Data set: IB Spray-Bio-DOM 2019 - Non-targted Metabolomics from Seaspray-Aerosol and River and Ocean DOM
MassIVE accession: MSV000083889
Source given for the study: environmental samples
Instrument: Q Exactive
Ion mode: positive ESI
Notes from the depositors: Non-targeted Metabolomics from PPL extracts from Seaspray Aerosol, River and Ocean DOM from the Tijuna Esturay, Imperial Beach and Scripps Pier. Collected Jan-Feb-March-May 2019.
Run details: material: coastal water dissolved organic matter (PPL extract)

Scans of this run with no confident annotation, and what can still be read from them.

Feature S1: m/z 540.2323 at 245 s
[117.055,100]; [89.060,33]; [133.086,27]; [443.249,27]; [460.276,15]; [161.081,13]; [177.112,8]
Tentative formulas, best first: C19H42NO14S+, score 0.12. Losses from the precursor: SO3 to 460.276. Small ions: 161.081 C7H13O4+, 117.055 C5H9O3+, 89.060 C4H9O2+. Commonly read as 89.060 (polyethylene glycol unit), though other structures fit.

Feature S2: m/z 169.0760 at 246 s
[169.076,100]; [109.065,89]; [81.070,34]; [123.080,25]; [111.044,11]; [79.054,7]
Small ions: 81.070 C6H9+, 79.054 C6H7+.

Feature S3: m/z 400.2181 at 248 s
[103.039,100] [C4H7O3+]; [89.060,20] [C4H9O2+]; [87.044,17] [C4H7O2+]; [133.086,16]; [307.175,11] [C14H27O7+ loss of C2H7NO3]; [147.065,9] [C6H11O4+]; [131.070,8] [C6H11O3+]; [113.060,7] [C6H9O2+]; [191.091,5] [C8H15O5+]; [177.112,5] [C8H17O4+]; [337.186,5] [C15H29O8+ loss of CH5NO2]; [235.118,5] [C10H19O6+]
Tentative composition C16H34NO10+. Confidence 0.68.

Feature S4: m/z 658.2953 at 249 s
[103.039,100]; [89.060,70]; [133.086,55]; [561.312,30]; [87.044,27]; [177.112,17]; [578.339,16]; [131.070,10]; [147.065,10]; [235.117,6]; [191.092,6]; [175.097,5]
Losses from the precursor: SO3 to 578.339. Small ions: 147.065 C6H11O4+, 131.070 C6H11O3+, 103.039 C4H7O3+, 89.060 C4H9O2+, 87.044 C4H7O2+. Commonly read as 89.060 (polyethylene glycol unit), though other structures fit.

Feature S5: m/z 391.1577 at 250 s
[391.157,100] [precursor]; [333.152,33] [C13H26NaO8+ loss of C2H2O2]; [149.023,11] [C8H5O3+]
Ion C15H28NaO10+, likely [M+Na]+ of C15H28O10; structure open. This scan alone may not settle the call. Confidence 0.70.
Ranked candidates for C15H28O10 [M+Na]+: COC(=O)COCCOCCOCCOCCOCCOCC(=O)O (28%); other (72%)

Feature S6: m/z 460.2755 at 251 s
[99.044,100] [C5H7O2+]; [117.055,20] [C5H9O3+]; [89.060,15] [C4H9O2+]; [103.039,10] [C4H7O3+]; [133.086,9]; [161.081,8] [C7H13O4+]
Ion C19H42NO11+, likely [M+NH4]+ of C19H38O11; structure open. Confidence 0.89.
Ranked candidates for C19H38O11 [M+NH4]+: O=C(O)CCOCCOCCOCCOCCOCCOCCOCCOCCO (30%); O=C(CCOCCOCCOCCOCCOCCOCCOCCO)OCCO (in silico) (8%); other (62%)

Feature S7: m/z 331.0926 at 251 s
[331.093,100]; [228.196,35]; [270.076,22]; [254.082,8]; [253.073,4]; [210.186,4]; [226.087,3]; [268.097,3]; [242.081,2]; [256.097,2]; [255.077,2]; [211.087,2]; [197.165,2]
Tentative composition C16H15N2O6+.

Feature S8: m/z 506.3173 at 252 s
[87.044,100] [C4H7O2+]; [103.039,73] [C4H7O3+]; [89.060,46] [C4H9O2+]; [133.086,29]; [131.070,19] [C6H11O3+]; [104.042,18]; [113.060,15] [C6H9O2+]; [105.043,12]; [103.075,10] [C5H11O2+]; [175.097,9] [C8H15O4+]; [177.112,7] [C8H17O4+]; [147.065,6] [C6H11O4+]
Ion C21H48NO12+, likely [M+NH4]+ of C21H44O12; structure open. This scan alone may not settle the call. Confidence 0.89.

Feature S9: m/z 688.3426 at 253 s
[89.060,100] [C4H9O2+]; [133.086,69]; [591.359,24] [C26H55O14+ loss of H3NO3S]; [177.112,21] [C8H17O4+]; [87.044,12] [C4H7O2+]; [608.386,10]; [131.070,5] [C6H11O3+]; [221.139,4] [C10H21O5+]
Tentative composition C26H58NO17S+. Confidence 0.61.
Ranked candidates for C26H54O17S [M+NH4]+: O=S(=O)(O)OCCOCCOCCOCCOCCOCCOCCOCCOCCOCCOCCOCCOCCO (49%); other (51%)

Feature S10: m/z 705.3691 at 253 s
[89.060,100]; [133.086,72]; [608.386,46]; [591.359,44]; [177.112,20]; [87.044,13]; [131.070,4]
Tentative formulas, best first: C38H59O8P2+, score 0.10. Small ions: 89.060 C4H9O2+, 87.044 C4H7O2+. Commonly read as 89.060 (polyethylene glycol unit), though other structures fit.

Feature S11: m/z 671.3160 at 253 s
[89.060,100] [C4H9O2+]; [133.086,66]; [177.112,19] [C8H17O4+]; [87.044,13] [C4H7O2+]; [131.070,4] [C6H11O3+]
Ion C26H55O17S+, likely [M+H]+ of C26H54O17S; structure open. Confidence 0.81.
Ranked candidates for C26H54O17S [M+H]+: O=S(=O)(O)OCCOCCOCCOCCOCCOCCOCCOCCOCCOCCOCCOCCOCCO (49%); other (51%)

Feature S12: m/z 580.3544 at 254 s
[87.044,100] [C4H7O2+]; [89.060,40] [C4H9O2+]; [133.086,25]; [113.060,25] [C6H9O2+]; [131.070,12] [C6H11O3+]; [177.112,7] [C8H17O4+]; [157.086,5] [C8H13O3+]; [117.091,5] [C6H13O2+]; [95.049,5] [C6H7O+]; [175.097,5] [C8H15O4+]
Tentative composition C24H54NO14+. Confidence 0.66.
Ranked candidates for C24H50O14 [M+NH4]+: OCCOCCOCCOCCOCCOCCOCCOCCOCCOCCOCCOCCOO (20%); OCCOCCOCCOCCOCCOCCOOCCOCCOCCOCCOCCOCCO (4%); other (76%)

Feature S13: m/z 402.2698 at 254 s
[103.075,100] [C5H11O2+]; [89.060,80] [C4H9O2+]; [133.086,57]; [147.102,40] [C7H15O3+]; [117.055,27] [C5H9O3+]; [385.244,23] [C17H37O9+ loss of NH3]; [177.112,16] [C8H17O4+]; [87.044,12] [C4H7O2+]
Likely COCCOCCOCCOCCOCCOCCOCCOCCO (C17H36O9, [M+NH4]+). Confidence 0.75.
Ranked candidates for C17H36O9 [M+NH4]+: COCCOCCOCCOCCOCCOCCOCCOCCO (75%); other (25%)

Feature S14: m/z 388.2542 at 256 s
[87.044,100] [C4H7O2+]; [131.070,28] [C6H11O3+]; [219.123,13]; [89.060,10] [C4H9O2+]; [113.060,8] [C6H9O2+]; [307.175,6] [C14H27O7+ loss of C2H11NO2]; [175.097,6] [C8H15O4+]
[M+NH4]+ of C16H34O9; best candidate, uncertain: Octaethylene glycol, OCCOCCOCCOCCOCCOCCOCCOCCO. Confidence 0.66.
Ranked candidates for C16H34O9 [M+NH4]+: Octaethylene glycol, OCCOCCOCCOCCOCCOCCOCCOCCO (66%); other (34%)

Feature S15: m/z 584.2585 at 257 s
[117.055,100] [C5H9O3+]; [89.060,36] [C4H9O2+]; [133.086,27]; [487.275,20] [C21H43O12+ loss of H3NO3S]; [504.302,15] [C21H46NO12+ loss of SO3]; [161.081,11] [C7H13O4+]; [177.112,8] [C8H17O4+]; [87.044,4] [C4H7O2+]
Ion C21H46NO15S+, likely [M+NH4]+ of C21H42O15S; structure open. Confidence 0.79.
Ranked candidates for C21H42O15S [M+NH4]+: COC(=O)COCCOCCOCCOCCOCCOCCOCCOCCOCCOS(=O)(=O)O (in silico) (16%); other (84%)
